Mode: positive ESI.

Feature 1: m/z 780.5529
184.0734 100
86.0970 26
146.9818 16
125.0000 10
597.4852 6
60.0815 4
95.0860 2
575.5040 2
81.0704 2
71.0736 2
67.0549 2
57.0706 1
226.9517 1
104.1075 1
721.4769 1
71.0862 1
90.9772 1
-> Tentatively the lipid PC 36:5 (C44H78NO8P, [M+H]+). Estimated probability 0.68. It comes off at 14.0 min.
Peak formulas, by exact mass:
  60.0815 C3H10N+
  86.0970 C5H12N+
  125.0000 C2H6O4P+
  184.0734 C5H15NO4P+

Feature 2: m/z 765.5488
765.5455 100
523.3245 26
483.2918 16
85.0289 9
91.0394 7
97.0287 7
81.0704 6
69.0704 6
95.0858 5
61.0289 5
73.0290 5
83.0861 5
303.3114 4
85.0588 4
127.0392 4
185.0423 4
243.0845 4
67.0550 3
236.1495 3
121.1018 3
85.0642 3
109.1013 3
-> By mass alone: 127.0392 C6H7O3+, 121.1018 C9H13+, 109.1013 C8H13+, 97.0287 C5H5O2+, 95.0858 C7H11+, 91.0394 C3H7O3+, 85.0289 C4H5O2+, 83.0861 C6H11+, 81.0704 C6H9+, 73.0290 C3H5O2+, 69.0704 C5H9+, 61.0289 C2H5O2+. It comes off at 13.8 min.

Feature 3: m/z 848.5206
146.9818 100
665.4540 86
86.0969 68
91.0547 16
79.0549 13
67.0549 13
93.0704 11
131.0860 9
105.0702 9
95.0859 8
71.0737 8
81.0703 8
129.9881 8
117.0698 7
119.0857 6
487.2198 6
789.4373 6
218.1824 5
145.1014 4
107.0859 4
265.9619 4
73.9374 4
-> Ion C48H76NNaO8P+, likely [M+Na]+ of C48H76NO8P; structure open. Class: Glycerophospholipids. Estimated probability 0.94. It comes off at 13.9 min.
Peak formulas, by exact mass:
  67.0549 C5H7+
  79.0549 C6H7+
  81.0703 C6H9+
  86.0969 C5H12N+
  91.0547 C7H7+
  93.0704 C7H9+
  95.0859 C7H11+
  105.0702 C8H9+
  117.0698 C9H9+
  119.0857 C9H11+
  131.0860 C10H11+
  146.9818 C2H5NaO4P+

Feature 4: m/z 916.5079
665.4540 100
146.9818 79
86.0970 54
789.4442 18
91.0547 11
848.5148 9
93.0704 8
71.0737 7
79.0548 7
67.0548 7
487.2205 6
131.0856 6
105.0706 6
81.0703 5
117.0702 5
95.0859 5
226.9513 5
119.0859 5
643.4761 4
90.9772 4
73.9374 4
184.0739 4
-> By mass alone: 131.0856 C10H11+, 105.0706 C8H9+, 93.0704 C7H9+, 91.0547 C7H7+, 86.0970 C5H12N+, 81.0703 C6H9+, 79.0548 C6H7+, 67.0548 C5H7+. It comes off at 14.0 min.

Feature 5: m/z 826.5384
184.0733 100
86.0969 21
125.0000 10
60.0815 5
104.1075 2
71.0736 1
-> Ion formula probably C46H78NNaO8P+. Class: Glycerophospholipids. Another ion of the same compound would help confirm this. Estimated probability 0.85. It comes off at 13.9 min.
Peak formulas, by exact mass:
  60.0815 C3H10N+
  86.0969 C5H12N+

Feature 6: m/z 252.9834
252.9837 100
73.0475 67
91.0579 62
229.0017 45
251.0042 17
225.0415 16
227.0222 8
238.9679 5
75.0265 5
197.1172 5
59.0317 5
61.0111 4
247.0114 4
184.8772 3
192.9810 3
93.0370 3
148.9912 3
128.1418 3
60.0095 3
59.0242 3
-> Likely metal adduct ion. Estimated probability 0.91. It comes off at 16.0 min.

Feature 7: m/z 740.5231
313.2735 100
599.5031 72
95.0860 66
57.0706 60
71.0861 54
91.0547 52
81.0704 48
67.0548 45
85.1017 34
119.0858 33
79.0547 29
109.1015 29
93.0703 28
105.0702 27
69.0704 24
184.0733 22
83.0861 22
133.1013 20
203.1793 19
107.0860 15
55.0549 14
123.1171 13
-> Ion formula C41H75NO8P+; adduct and structure open. Class: Glycerophospholipids. Estimated probability 1.00. It comes off at 14.0 min.
Peak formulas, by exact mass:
  55.0549 C4H7+
  57.0706 C4H9+
  67.0548 C5H7+
  69.0704 C5H9+
  71.0861 C5H11+
  79.0547 C6H7+
  81.0704 C6H9+
  83.0861 C6H11+
  85.1017 C6H13+
  91.0547 C7H7+
  93.0703 C7H9+
  95.0860 C7H11+
  105.0702 C8H9+
  107.0860 C8H11+
  109.1015 C8H13+
  119.0858 C9H11+
  123.1171 C9H15+
  133.1013 C10H13+
  184.0733 C5H15NO4P+
  203.1793 C15H23+

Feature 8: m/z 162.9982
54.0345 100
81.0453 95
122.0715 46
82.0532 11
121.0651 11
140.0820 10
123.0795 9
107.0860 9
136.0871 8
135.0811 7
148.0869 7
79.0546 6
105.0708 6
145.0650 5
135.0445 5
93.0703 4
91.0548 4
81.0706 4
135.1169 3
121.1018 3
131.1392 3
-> Unknown. It comes off at 14.6 min.

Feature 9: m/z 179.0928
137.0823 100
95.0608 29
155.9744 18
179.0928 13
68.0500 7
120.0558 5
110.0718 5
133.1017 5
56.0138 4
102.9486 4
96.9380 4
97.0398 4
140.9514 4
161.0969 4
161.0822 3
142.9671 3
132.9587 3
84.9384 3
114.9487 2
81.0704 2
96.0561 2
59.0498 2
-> Ion C8H11N4O+, likely [M+H]+ of C8H10N4O; structure open. This scan alone may not settle the call. Estimated probability 0.85. It comes off at 14.6 min.
Peak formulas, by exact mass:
  56.0138 C2H2NO+
  68.0500 C4H6N+
  95.0608 C5H7N2+ (loss of C3H4N2O)
  97.0398 C4H5N2O+ (loss of C4H6N2)
  110.0718 C5H8N3+ (loss of C3H3NO)
  120.0558 C6H6N3+ (loss of C2H5NO)
  137.0823 C6H9N4+ (loss of C2H2O)
  179.0928 C8H11N4O+ (precursor)

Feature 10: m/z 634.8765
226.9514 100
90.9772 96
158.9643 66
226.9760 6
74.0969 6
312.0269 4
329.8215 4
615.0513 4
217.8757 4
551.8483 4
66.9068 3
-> Likely inorganic or metal-containing ion. Estimated probability 0.80. It comes off at 13.8 min.

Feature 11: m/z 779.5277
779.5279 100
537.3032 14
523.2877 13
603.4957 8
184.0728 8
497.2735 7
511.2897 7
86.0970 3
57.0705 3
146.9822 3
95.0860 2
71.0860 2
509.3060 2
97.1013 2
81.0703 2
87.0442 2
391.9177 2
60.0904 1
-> By mass alone: 97.1013 C7H13+, 95.0860 C7H11+, 87.0442 C4H7O2+, 86.0970 C5H12N+, 81.0703 C6H9+, 71.0860 C5H11+, 57.0705 C4H9+. It comes off at 13.7 min.

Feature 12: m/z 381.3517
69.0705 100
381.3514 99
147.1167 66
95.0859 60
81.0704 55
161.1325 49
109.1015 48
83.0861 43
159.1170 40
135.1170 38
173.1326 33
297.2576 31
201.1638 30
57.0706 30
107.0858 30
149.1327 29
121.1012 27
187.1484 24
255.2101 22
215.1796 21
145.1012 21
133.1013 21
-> Ion C28H45+, likely [M+H-H2O]+ of C28H46O; structure open. Class: Steroids and steroid derivatives. Estimated probability 0.71. It comes off at 13.9 min.
Peak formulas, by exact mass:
  57.0706 C4H9+
  69.0705 C5H9+
  81.0704 C6H9+
  83.0861 C6H11+
  95.0859 C7H11+
  107.0858 C8H11+
  109.1015 C8H13+
  121.1012 C9H13+
  133.1013 C10H13+
  135.1170 C10H15+
  145.1012 C11H13+
  147.1167 C11H15+
  149.1327 C11H17+
  159.1170 C12H15+
  161.1325 C12H17+
  173.1326 C13H17+
  187.1484 C14H19+
  201.1638 C15H21+
  215.1796 C16H23+
  297.2576 C22H33+ (loss of C6H12)
  381.3514 C28H45+ (precursor)
Chance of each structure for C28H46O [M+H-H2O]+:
  24-Methylenecholesterol, C=C(CCC(C)C1CCC2C3CC=C4CC(O)CCC4(C)C3CCC12C)C(C)C, p=0.12
  not listed, p=0.88

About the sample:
Source given for the study: environmental samples
Mass spectrometer: Q Exactive HF
Study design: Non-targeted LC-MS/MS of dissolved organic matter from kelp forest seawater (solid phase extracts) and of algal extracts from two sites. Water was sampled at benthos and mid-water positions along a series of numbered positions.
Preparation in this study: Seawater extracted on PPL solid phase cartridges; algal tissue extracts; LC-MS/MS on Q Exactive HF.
Material: algal tissue extract
Setting: kelp forest site 1
Study: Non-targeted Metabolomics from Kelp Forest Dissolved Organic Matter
